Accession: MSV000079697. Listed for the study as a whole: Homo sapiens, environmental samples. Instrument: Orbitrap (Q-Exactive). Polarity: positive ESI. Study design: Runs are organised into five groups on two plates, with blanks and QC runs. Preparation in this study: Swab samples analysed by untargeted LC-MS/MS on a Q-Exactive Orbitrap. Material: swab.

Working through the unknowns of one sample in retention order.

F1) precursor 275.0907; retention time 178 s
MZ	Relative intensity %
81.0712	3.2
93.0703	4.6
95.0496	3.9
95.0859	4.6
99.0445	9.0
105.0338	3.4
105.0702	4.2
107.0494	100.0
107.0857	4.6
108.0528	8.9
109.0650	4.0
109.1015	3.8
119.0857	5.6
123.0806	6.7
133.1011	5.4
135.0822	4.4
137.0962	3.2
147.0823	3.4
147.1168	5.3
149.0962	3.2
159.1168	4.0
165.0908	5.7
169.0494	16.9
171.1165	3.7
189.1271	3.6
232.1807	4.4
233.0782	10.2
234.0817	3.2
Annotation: Likely phloretin, O=C(CCc1ccc(O)cc1)c1c(O)cc(O)cc1O or a close isomer (C15H14O5, [M+H]+).
Candidates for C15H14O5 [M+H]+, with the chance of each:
- 0.49 phloretin, O=C(CCc1ccc(O)cc1)c1c(O)cc(O)cc1O
- 0.51 something else
Peaks:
- m/z 93.0703 C7H9+
- m/z 95.0859 C7H11+
- m/z 99.0445 C5H7O2+
- m/z 105.0702 C8H9+
- m/z 107.0494 C7H7O+
- m/z 107.0857 C8H11+
- m/z 109.0650 C7H9O+
- m/z 119.0857 C9H11+
- m/z 159.1168 C12H15+
- m/z 169.0494 C8H9O4+

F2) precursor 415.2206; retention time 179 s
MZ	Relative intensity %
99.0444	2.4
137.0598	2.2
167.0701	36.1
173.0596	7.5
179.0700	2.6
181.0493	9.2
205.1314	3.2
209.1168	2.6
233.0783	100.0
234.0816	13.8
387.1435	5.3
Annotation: No confident match or formula.

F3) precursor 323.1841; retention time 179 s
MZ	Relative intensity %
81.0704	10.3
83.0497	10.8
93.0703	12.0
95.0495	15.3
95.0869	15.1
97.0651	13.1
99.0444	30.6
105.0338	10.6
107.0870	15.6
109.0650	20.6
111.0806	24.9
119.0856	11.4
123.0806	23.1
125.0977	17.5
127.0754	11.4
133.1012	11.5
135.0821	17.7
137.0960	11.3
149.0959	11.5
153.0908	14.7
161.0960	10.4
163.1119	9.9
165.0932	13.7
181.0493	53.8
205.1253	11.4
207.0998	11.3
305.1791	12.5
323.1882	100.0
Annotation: Low-mass fragments fit 163.1119 C11H15O+, 137.0960 C9H13O+, 127.0754 C7H11O2+, 119.0856 C9H11+, 111.0806 C7H11O+, 109.0650 C7H9O+, 99.0444 C5H7O2+, 97.0651 C6H9O+, 95.0495 C6H7O+, 93.0703 C7H9+, 83.0497 C5H7O+, 81.0704 C6H9+. Formula candidates: C18H27O5+, score 0.11.

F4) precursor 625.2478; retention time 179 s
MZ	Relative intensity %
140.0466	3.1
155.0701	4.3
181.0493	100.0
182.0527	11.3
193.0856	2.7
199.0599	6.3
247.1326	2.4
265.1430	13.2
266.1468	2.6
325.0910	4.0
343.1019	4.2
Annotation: [M+H]+ of C30H40O14; a weak lead is COc1cc(C(=O)OCC2OC(OC3CC4(C)COC(C)(C3)C4(O)C=CC(C)=CC(=O)O)C(O)C(O)C2O)cc(OC)c1O or something close to it. Class: Tannins.
Candidates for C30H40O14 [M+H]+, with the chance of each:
- 0.64 COc1cc(C(=O)OCC2OC(OC3CC4(C)COC(C)(C3)C4(O)C=CC(C)=CC(=O)O)C(O)C(O)C2O)cc(OC)c1O
- 0.36 something else
Peaks:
- m/z 155.0701 C8H11O3+
- m/z 181.0493 C9H9O4+
- m/z 199.0599 C9H11O5+
- m/z 265.1430 C15H21O4+
- m/z 343.1019 C15H19O9+

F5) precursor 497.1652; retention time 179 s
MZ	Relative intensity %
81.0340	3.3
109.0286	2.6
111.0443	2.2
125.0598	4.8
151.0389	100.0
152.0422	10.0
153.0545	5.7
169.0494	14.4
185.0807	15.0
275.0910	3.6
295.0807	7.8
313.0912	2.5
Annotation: [M+H]+ of C23H28O12; a weak lead is COc1cc(C(=O)OCC2OC(Oc3cc(OC)c(OC)c(OC)c3)C(O)C(O)C2O)ccc1O or something close to it. Class: Tannins.
Candidates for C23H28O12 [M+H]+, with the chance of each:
- 0.53 COc1cc(C(=O)OCC2OC(Oc3cc(OC)c(OC)c(OC)c3)C(O)C(O)C2O)ccc1O
- 0.47 something else
Peaks:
- m/z 125.0598 C7H9O2+
- m/z 151.0389 C8H7O3+
- m/z 153.0545 C8H9O3+
- m/z 169.0494 C8H9O4+
- m/z 185.0807 C9H13O4+
- m/z 295.0807 C14H15O7+

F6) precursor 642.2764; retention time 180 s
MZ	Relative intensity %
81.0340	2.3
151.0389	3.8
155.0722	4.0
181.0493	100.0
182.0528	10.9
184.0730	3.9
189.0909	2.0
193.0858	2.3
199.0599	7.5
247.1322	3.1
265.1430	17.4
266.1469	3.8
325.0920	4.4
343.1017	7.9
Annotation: [M+NH4]+ of C30H40O14; a weak lead is COc1cc(C(=O)OCC2OC(OC3CC4(C)COC(C)(C3)C4(O)C=CC(C)=CC(=O)O)C(O)C(O)C2O)cc(OC)c1O or something close to it.
Candidates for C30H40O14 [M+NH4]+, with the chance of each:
- 0.57 COc1cc(C(=O)OCC2OC(OC3CC4(C)COC(C)(C3)C4(O)C=CC(C)=CC(=O)O)C(O)C(O)C2O)cc(OC)c1O
- 0.43 something else
Peaks:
- m/z 181.0493 C9H9O4+
- m/z 199.0599 C9H11O5+
- m/z 265.1430 C15H21O4+
- m/z 325.0920 C15H17O8+
- m/z 343.1017 C15H19O9+

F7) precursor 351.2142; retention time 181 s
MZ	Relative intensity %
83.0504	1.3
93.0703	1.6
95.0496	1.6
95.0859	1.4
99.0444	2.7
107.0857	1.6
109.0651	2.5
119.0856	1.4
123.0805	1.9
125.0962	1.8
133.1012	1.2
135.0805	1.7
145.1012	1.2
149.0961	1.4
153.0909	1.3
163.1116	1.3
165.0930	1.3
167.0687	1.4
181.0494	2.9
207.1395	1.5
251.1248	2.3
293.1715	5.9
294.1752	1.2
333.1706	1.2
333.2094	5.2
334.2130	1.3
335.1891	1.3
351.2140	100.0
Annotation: Ion C18H32NaO5+, likely [M+Na]+ of C18H32O5; structure open. A better scan would help confirm this.
Peaks:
- m/z 93.0703 C7H9+
- m/z 95.0496 C6H7O+
- m/z 95.0859 C7H11+
- m/z 99.0444 C5H7O2+
- m/z 107.0857 C8H11+
- m/z 109.0651 C7H9O+
- m/z 119.0856 C9H11+
- m/z 145.1012 C11H13+
- m/z 163.1116 C11H15O+
- m/z 167.0687 C7H12NaO3+
- m/z 251.1248 C12H20NaO4+
- m/z 293.1715 C15H26NaO4+
- m/z 351.2140 C18H32NaO5+ precursor

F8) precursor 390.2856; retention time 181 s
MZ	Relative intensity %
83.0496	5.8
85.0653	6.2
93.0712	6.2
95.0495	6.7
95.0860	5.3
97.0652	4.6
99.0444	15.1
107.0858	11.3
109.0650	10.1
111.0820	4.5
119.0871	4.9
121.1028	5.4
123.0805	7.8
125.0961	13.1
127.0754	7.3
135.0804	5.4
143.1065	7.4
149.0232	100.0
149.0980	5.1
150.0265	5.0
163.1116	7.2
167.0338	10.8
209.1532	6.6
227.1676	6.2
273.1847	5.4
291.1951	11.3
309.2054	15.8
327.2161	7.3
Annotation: Low-mass fragments fit 163.1116 C11H15O+, 143.1065 C8H15O2+, 127.0754 C7H11O2+, 109.0650 C7H9O+, 107.0858 C8H11+, 99.0444 C5H7O2+, 95.0860 C7H11+, 95.0495 C6H7O+, 85.0653 C5H9O+, 83.0496 C5H7O+.

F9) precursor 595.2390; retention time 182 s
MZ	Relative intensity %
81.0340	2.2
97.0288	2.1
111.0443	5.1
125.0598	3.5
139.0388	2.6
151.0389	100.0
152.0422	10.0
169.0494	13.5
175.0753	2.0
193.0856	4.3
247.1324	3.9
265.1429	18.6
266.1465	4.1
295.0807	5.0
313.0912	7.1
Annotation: Best ion formula, uncertain: C29H39O13+.
Peaks:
- m/z 111.0443 C6H7O2+
- m/z 151.0389 C8H7O3+
- m/z 169.0494 C8H9O4+
- m/z 193.0856 C11H13O3+
- m/z 265.1429 C15H21O4+
- m/z 295.0807 C14H15O7+
- m/z 313.0912 C14H17O8+

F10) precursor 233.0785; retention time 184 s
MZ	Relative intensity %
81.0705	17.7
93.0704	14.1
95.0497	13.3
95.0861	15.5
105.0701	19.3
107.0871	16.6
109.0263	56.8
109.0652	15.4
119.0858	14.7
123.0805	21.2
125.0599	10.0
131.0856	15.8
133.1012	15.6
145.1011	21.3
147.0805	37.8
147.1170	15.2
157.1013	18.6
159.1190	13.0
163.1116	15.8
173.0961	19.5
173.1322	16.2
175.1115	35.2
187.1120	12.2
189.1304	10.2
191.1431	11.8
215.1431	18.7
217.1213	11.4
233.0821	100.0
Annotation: Low-mass fragments fit 131.0856 C10H11+, 125.0599 C7H9O2+, 119.0858 C9H11+, 109.0652 C7H9O+, 105.0701 C8H9+, 95.0861 C7H11+, 95.0497 C6H7O+, 93.0704 C7H9+, 81.0705 C6H9+.

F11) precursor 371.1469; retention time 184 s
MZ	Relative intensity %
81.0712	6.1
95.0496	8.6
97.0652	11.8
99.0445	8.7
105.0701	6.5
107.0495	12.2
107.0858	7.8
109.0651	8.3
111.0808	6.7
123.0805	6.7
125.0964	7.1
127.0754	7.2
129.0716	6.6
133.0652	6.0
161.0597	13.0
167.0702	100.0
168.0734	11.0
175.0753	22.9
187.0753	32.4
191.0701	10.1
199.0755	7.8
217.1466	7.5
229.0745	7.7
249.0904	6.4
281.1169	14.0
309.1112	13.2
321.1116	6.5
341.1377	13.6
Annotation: Likely calcium adduct ion: CaC13H28N2O6Na+.

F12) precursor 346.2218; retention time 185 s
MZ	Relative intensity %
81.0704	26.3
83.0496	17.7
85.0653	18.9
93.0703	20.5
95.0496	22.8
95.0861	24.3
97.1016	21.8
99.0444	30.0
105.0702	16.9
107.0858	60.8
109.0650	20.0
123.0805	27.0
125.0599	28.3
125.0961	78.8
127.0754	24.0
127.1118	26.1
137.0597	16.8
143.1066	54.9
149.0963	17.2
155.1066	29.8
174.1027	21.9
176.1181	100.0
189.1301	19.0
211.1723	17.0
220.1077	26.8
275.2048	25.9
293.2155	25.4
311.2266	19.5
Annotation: Ion C17H32NO6+, likely [M+NH4]+ of C17H28O6; structure open.
Peaks:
- m/z 81.0704 C6H9+
- m/z 83.0496 C5H7O+
- m/z 85.0653 C5H9O+
- m/z 93.0703 C7H9+
- m/z 95.0496 C6H7O+
- m/z 95.0861 C7H11+
- m/z 97.1016 C7H13+
- m/z 99.0444 C5H7O2+
- m/z 105.0702 C8H9+
- m/z 107.0858 C8H11+
- m/z 109.0650 C7H9O+
- m/z 125.0599 C7H9O2+
- m/z 127.0754 C7H11O2+
- m/z 127.1118 C8H15O+
- m/z 137.0597 C8H9O2+
- m/z 143.1066 C8H15O2+
- m/z 155.1066 C9H15O2+

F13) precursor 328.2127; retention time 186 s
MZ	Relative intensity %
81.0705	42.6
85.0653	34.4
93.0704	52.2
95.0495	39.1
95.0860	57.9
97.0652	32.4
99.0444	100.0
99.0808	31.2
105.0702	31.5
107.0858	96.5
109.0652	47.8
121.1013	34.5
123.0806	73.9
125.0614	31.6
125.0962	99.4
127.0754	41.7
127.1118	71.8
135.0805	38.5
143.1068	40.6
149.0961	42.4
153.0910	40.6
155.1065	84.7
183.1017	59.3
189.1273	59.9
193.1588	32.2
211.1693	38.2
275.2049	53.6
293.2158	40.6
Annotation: Best ion formula, uncertain: C17H30NO5+. Possibly formed in the source.
Peaks:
- m/z 81.0705 C6H9+
- m/z 85.0653 C5H9O+
- m/z 93.0704 C7H9+
- m/z 95.0495 C6H7O+
- m/z 95.0860 C7H11+
- m/z 97.0652 C6H9O+
- m/z 99.0444 C5H7O2+
- m/z 99.0808 C6H11O+
- m/z 105.0702 C8H9+
- m/z 107.0858 C8H11+
- m/z 109.0652 C7H9O+
- m/z 127.0754 C7H11O2+
- m/z 127.1118 C8H15O+
- m/z 143.1068 C8H15O2+
- m/z 155.1065 C9H15O2+
- m/z 183.1017 C10H15O3+
- m/z 193.1588 C13H21O+
- m/z 211.1693 C13H23O2+

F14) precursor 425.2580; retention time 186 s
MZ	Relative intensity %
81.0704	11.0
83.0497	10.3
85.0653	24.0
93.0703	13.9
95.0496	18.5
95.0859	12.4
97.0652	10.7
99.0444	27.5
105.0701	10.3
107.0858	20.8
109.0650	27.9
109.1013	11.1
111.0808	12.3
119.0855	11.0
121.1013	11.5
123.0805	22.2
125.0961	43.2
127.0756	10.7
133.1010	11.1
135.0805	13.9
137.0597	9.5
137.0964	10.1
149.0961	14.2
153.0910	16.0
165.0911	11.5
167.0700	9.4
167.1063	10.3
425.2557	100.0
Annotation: Low-mass fragments fit 137.0964 C9H13O+, 127.0756 C7H11O2+, 119.0855 C9H11+, 111.0808 C7H11O+, 109.1013 C8H13+, 109.0650 C7H9O+, 107.0858 C8H11+, 105.0701 C8H9+, 99.0444 C5H7O2+, 97.0652 C6H9O+, 95.0859 C7H11+, 95.0496 C6H7O+, 93.0703 C7H9+, 85.0653 C5H9O+, 83.0497 C5H7O+, 81.0704 C6H9+. Formula candidates: C21H37N4O3S+, score 0.27.

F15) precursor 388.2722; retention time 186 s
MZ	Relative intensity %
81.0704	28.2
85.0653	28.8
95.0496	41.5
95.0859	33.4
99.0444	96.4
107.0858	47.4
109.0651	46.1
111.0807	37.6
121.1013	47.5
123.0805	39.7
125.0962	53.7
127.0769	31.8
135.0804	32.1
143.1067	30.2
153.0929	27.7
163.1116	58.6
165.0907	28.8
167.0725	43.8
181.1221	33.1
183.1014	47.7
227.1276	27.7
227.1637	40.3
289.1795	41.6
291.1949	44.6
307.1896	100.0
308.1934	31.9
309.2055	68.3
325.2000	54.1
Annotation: Low-mass fragments fit 163.1116 C11H15O+, 143.1067 C8H15O2+, 111.0807 C7H11O+, 109.0651 C7H9O+, 107.0858 C8H11+, 99.0444 C5H7O2+, 95.0859 C7H11+, 95.0496 C6H7O+, 85.0653 C5H9O+, 81.0704 C6H9+.

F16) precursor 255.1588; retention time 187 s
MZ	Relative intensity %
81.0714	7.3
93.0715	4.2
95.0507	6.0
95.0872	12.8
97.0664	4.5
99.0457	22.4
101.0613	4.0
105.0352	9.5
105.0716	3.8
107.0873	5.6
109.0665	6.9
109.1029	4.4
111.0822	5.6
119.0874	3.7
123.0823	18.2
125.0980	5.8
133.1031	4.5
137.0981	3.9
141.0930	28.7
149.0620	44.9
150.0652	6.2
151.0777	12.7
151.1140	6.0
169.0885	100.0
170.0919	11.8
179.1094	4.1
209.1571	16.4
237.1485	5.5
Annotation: Composition C14H23O4+; not identified further. Another ion of the same compound would help confirm this. Some main peaks are unassigned, so the spectrum may be mixed.

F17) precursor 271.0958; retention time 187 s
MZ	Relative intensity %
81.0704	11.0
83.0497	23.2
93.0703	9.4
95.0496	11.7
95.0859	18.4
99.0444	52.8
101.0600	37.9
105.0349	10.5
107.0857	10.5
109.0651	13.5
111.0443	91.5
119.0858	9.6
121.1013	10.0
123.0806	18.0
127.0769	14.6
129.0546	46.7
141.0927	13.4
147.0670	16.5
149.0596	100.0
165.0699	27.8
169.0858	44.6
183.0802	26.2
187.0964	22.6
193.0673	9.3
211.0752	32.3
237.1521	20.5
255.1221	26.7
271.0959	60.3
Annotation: Best ion formula, uncertain: C16H15O4+. A better scan would help confirm this.
Peaks:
- m/z 81.0704 C6H9+
- m/z 83.0497 C5H7O+
- m/z 93.0703 C7H9+
- m/z 95.0496 C6H7O+
- m/z 99.0444 C5H7O2+
- m/z 101.0600 C5H9O2+
- m/z 107.0857 C8H11+
- m/z 109.0651 C7H9O+
- m/z 111.0443 C6H7O2+
- m/z 119.0858 C9H11+
- m/z 129.0546 C6H9O3+
- m/z 149.0596 C9H9O2+
- m/z 165.0699 C13H9+
- m/z 183.0802 C13H11O+
- m/z 211.0752 C14H11O2+
- m/z 271.0959 C16H15O4+ precursor

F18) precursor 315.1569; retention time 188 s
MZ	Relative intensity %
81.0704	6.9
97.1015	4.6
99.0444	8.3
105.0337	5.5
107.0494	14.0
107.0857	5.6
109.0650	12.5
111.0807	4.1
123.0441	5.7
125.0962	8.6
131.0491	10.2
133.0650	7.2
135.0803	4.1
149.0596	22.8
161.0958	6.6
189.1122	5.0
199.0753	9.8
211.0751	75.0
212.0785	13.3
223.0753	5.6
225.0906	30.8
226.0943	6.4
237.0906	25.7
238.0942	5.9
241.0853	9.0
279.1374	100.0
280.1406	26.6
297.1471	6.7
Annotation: Composition C17H24NaO4+; not identified further. Another ion of the same compound would help confirm this.

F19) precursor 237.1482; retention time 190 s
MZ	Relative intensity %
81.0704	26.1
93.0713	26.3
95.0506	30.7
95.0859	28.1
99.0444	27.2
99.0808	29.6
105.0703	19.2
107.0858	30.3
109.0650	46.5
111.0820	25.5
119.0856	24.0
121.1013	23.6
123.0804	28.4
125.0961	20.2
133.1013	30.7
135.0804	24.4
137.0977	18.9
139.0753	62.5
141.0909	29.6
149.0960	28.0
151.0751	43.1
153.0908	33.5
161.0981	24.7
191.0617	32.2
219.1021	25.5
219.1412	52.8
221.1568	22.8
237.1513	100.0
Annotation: Low-mass fragments fit 141.0909 C8H13O2+, 119.0856 C9H11+, 109.0650 C7H9O+, 107.0858 C8H11+, 105.0703 C8H9+, 99.0808 C6H11O+, 99.0444 C5H7O2+, 95.0859 C7H11+, 81.0704 C6H9+.
